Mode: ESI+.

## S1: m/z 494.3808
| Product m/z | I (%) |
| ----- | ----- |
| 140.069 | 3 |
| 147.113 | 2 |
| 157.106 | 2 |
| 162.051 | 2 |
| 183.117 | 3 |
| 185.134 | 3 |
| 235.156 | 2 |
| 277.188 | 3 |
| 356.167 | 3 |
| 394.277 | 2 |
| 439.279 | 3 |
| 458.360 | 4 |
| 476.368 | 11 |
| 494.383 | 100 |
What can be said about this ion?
Precursor loses H2O to 476.368, 2 H2O to 458.360. Formula: undetermined. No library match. Eluted at 4.0 min.

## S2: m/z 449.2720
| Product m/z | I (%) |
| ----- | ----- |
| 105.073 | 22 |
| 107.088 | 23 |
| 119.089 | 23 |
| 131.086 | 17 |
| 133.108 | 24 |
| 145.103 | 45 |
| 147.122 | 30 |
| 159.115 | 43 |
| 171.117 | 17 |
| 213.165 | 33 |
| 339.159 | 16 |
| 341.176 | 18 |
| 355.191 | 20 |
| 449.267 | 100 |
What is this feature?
Fragments with one fitting formula: 171.117 C13H15+, 131.086 C10H11+. Formula: undetermined. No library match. Eluted at 4.3 min.

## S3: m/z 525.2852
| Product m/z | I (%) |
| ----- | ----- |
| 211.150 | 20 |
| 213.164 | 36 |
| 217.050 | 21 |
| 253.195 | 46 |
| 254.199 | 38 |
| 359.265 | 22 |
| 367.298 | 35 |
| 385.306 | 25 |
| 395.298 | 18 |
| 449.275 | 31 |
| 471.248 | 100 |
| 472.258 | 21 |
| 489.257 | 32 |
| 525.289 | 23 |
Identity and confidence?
Ion C26H46NaO7S+, likely [M+Na]+ of C26H46O7S; structure open. Likely class: Steroids and steroid derivatives. This scan alone may not settle the call. Eluted at 4.3 min.
Annotated peaks: 213.164 C16H21+; 385.306 C24H42NaO2+ (C2H4O5S lost); 449.275 C26H41O4S+ (H5NaO3 lost); 525.289 C26H46NaO7S+ precursor

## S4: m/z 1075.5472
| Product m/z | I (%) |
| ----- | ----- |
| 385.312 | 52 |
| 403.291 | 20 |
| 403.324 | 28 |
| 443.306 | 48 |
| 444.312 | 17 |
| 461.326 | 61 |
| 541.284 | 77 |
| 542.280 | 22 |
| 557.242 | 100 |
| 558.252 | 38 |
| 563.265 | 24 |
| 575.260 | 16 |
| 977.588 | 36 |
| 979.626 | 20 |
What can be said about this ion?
Composition C52H92KO16S2+; not identified further. Another ion of the same compound would help confirm this. Some main peaks are unassigned, so the spectrum may be mixed. Eluted at 4.6 min.

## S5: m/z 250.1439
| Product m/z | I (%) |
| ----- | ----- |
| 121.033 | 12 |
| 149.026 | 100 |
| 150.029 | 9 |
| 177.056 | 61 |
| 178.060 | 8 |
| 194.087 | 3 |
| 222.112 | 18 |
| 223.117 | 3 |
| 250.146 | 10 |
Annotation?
Best ion formula, uncertain: C14H20NO3+. Some main peaks are unassigned, so the spectrum may be mixed. Eluted at 4.6 min.

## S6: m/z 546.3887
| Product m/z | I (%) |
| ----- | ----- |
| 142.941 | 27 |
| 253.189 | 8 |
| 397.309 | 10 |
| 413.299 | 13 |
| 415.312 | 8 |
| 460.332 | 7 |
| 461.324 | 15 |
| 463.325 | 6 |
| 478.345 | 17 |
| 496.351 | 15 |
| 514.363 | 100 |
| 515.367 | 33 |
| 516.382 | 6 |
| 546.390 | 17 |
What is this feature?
Precursor loses CH4O to 514.363. Tentative formulas, best first: C31H52N3O5+, score 0.17. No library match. Eluted at 4.7 min.

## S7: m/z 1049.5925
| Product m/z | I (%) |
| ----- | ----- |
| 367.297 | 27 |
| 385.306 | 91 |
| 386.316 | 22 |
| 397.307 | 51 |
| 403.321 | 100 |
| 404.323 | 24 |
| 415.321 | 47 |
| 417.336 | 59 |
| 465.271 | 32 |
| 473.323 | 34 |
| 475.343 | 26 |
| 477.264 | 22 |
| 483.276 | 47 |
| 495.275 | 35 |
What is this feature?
Best ion formula, uncertain: C52H93N2O15S2+. Another ion of the same compound would help confirm this. Eluted at 4.7 min.
Annotated peaks: 385.306 C21H41N2O4+

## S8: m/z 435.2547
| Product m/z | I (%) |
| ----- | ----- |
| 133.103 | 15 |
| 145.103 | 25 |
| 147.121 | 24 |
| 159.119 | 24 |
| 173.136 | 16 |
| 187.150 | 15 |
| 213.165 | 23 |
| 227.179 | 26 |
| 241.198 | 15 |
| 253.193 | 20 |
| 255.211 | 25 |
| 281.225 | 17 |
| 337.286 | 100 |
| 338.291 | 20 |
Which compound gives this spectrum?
Tentative formulas, best first: C25H39O4S+, score 0.52. The first would be C25H38O4S as [M+H]+. Under C25H39O4S+: main product ions: 337.286 C25H37+, 281.225 C21H29+, 255.211 C19H27+, 253.193 C19H25+, 241.198 C15H29S+, 227.179 C17H23+, 187.150 C11H23S+, 173.136 C10H21S+, 159.119 C9H19S+, 147.121 C8H19S+, 145.103 C8H17S+, 133.103 C7H17S+. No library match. Eluted at 4.8 min.

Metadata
Source given for the study: animalia
MS platform: maXis
Preparation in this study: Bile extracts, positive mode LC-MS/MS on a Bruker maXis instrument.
Material: bile
Method: positive mode LC-MS/MS, maXis
Study: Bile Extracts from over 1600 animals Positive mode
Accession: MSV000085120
